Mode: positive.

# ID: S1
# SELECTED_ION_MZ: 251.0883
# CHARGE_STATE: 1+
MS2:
251.0890	100 (C11H16NaO5+ (precursor))
95.0492	3 (C6H7O+ (loss of C5H9NaO4))
234.1125	3
104.1071	2
191.1055	2
163.0753	2 (C10H11O2+ (loss of CH5NaO3))
121.0647	2 (C8H9O+ (loss of C3H7NaO4))
206.1187	2
205.1227	2
233.1177	2
234.0772	1
207.0993	1 (C10H16NaO3+ (loss of CO2))
220.0974	1
173.0962	1
234.1499	1
191.0699	1 (C11H11O3+ (loss of H5NaO2))
107.0854	1 (C8H11+ (loss of C3H5NaO5))
177.0913	1 (C11H13O2+ (loss of H3NaO3))
C11H16NaO5+; most likely C11H16O5 as [M+Na]+. No structure assigned. This ion alone may not settle the call. Confidence 0.83. Elutes at 250 s.

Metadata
Source given for the study: environmental samples
Acquired on: Q Exactive
Preparation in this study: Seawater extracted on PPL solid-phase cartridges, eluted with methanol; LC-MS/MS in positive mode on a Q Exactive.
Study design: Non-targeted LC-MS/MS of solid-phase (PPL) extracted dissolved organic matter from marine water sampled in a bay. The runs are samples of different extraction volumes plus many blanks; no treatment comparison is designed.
Run details: extract: PPL solid-phase extraction; method: positive mode; material: seawater dissolved organic matter
Dataset: Marine DOM Hawaii K-Bay Survey
Tags: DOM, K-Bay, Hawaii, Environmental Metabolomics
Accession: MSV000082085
